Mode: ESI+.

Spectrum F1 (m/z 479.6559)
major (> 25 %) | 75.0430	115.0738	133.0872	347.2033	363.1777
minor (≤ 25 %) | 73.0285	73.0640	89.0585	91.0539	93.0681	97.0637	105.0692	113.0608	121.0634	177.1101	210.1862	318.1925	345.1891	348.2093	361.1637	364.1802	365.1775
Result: By mass alone: 91.0539 C7H7+, 73.0285 C3H5O2+. Elutes at 4.0 min.

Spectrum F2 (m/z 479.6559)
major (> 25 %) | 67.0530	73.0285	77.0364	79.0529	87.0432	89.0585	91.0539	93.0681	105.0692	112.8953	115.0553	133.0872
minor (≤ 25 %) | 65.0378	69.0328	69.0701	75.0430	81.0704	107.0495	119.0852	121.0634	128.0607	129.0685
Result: By mass alone: 119.0852 C9H11+, 107.0495 C7H7O+, 91.0539 C7H7+, 73.0285 C3H5O2+, 69.0701 C5H9+. Elutes at 4.0 min.

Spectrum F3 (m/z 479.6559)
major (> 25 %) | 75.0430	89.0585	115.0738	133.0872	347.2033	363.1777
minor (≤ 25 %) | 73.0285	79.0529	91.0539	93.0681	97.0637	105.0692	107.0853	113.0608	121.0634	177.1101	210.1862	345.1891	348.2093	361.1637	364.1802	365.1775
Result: By mass alone: 107.0853 C8H11+, 91.0539 C7H7+, 73.0285 C3H5O2+. Elutes at 4.0 min.

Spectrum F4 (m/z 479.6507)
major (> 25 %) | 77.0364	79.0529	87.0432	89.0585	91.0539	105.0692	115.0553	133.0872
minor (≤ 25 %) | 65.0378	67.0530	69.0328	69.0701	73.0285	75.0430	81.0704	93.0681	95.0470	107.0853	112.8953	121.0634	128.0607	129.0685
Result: By mass alone: 107.0853 C8H11+, 91.0539 C7H7+, 73.0285 C3H5O2+, 69.0701 C5H9+. Elutes at 4.0 min.

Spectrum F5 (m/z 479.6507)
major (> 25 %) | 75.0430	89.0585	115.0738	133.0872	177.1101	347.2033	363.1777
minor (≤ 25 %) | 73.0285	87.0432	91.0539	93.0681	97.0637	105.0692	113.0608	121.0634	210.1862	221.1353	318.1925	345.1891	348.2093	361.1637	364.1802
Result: By mass alone: 91.0539 C7H7+, 73.0285 C3H5O2+. Elutes at 4.1 min.

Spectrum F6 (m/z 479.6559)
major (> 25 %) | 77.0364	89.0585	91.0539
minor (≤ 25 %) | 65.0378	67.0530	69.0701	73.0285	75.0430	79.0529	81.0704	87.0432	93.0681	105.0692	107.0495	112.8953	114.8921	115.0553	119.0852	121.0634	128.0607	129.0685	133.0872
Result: By mass alone: 119.0852 C9H11+, 107.0495 C7H7O+, 91.0539 C7H7+, 73.0285 C3H5O2+, 69.0701 C5H9+. Elutes at 4.1 min.

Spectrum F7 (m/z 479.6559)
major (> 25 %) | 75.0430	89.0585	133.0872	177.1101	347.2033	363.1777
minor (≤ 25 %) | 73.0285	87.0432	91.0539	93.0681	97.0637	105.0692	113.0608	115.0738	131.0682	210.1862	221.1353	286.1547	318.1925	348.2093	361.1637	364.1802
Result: By mass alone: 91.0539 C7H7+, 73.0285 C3H5O2+. Elutes at 4.1 min.

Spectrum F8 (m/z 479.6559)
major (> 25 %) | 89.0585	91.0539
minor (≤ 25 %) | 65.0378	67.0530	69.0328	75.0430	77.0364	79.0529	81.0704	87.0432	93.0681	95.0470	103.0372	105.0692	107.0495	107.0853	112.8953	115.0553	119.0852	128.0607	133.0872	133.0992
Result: By mass alone: 119.0852 C9H11+, 107.0853 C8H11+, 107.0495 C7H7O+, 91.0539 C7H7+. Elutes at 4.1 min.

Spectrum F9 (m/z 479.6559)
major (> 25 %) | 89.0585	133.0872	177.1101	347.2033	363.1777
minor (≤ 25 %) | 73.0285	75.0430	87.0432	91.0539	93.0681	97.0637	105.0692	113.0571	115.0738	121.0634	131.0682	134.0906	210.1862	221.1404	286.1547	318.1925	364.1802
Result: By mass alone: 91.0539 C7H7+, 73.0285 C3H5O2+. Elutes at 4.1 min.

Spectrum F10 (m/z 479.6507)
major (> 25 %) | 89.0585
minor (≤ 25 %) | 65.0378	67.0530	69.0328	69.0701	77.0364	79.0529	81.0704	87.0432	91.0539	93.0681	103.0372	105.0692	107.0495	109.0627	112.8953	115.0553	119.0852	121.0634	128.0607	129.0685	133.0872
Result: By mass alone: 119.0852 C9H11+, 91.0539 C7H7+. Elutes at 4.1 min.

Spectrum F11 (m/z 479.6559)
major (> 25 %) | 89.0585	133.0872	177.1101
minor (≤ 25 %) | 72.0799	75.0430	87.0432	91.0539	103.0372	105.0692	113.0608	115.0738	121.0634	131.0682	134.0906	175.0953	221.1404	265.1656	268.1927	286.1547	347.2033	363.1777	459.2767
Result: By mass alone: 91.0539 C7H7+. Elutes at 4.1 min.

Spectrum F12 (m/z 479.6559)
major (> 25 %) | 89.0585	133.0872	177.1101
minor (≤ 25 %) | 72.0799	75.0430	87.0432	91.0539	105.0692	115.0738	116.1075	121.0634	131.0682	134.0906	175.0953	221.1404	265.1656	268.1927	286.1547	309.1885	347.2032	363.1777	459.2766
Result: By mass alone: 116.1075 C6H14NO+, 91.0539 C7H7+. Elutes at 4.1 min.

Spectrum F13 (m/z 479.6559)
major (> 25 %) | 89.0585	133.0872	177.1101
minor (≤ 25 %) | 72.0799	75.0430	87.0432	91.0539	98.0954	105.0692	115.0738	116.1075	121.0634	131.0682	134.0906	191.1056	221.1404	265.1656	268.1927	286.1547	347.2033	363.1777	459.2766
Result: By mass alone: 116.1075 C6H14NO+, 91.0539 C7H7+. Elutes at 4.1 min.

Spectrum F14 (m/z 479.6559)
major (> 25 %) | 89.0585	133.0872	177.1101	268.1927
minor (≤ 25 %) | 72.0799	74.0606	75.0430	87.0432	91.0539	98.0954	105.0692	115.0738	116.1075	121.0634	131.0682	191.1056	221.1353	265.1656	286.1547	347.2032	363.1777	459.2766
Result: By mass alone: 116.1075 C6H14NO+, 91.0539 C7H7+. Elutes at 4.1 min.

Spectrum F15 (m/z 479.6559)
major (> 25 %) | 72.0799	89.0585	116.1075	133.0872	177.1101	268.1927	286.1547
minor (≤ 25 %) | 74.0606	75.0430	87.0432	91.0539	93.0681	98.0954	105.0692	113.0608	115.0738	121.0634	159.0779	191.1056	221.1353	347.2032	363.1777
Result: By mass alone: 116.1075 C6H14NO+, 91.0539 C7H7+. Elutes at 4.1 min.

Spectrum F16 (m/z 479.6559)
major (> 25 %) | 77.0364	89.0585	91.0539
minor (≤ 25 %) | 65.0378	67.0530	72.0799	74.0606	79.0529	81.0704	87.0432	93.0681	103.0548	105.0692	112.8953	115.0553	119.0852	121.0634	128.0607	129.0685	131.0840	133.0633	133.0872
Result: By mass alone: 119.0852 C9H11+, 91.0539 C7H7+. Elutes at 4.1 min.

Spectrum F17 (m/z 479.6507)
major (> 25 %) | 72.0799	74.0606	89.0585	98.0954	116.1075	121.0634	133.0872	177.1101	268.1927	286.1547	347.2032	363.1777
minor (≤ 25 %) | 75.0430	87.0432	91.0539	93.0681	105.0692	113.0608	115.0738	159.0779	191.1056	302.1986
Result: By mass alone: 116.1075 C6H14NO+, 91.0539 C7H7+. Elutes at 4.1 min.

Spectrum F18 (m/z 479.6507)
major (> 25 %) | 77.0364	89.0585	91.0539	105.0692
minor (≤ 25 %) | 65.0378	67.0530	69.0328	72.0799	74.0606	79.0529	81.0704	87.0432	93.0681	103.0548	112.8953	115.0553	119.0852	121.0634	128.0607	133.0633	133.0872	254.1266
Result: By mass alone: 119.0852 C9H11+, 91.0539 C7H7+. Elutes at 4.1 min.

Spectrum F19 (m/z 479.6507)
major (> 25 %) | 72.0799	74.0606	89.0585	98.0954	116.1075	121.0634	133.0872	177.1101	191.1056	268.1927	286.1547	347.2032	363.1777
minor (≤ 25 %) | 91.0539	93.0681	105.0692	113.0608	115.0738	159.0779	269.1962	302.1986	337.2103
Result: By mass alone: 116.1075 C6H14NO+, 91.0539 C7H7+. Elutes at 4.1 min.

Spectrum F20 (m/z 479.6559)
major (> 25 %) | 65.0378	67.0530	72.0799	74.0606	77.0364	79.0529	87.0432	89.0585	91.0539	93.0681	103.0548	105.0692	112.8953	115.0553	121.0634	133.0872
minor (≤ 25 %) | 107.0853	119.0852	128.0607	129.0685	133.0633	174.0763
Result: By mass alone: 174.0763 C7H12NO4+, 119.0852 C9H11+, 107.0853 C8H11+, 91.0539 C7H7+. Elutes at 4.1 min.

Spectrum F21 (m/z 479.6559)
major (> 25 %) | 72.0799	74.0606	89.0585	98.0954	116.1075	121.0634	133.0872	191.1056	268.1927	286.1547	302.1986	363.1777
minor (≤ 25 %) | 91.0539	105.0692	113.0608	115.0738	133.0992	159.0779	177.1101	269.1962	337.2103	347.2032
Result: By mass alone: 116.1075 C6H14NO+, 91.0539 C7H7+. Elutes at 4.1 min.

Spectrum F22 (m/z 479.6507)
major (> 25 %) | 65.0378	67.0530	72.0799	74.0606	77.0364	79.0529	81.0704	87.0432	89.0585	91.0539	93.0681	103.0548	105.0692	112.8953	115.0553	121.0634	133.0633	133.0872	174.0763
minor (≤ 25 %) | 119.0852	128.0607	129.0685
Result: By mass alone: 174.0763 C7H12NO4+, 119.0852 C9H11+, 91.0539 C7H7+. Elutes at 4.2 min.

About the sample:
Organism listed for the study: Water
Study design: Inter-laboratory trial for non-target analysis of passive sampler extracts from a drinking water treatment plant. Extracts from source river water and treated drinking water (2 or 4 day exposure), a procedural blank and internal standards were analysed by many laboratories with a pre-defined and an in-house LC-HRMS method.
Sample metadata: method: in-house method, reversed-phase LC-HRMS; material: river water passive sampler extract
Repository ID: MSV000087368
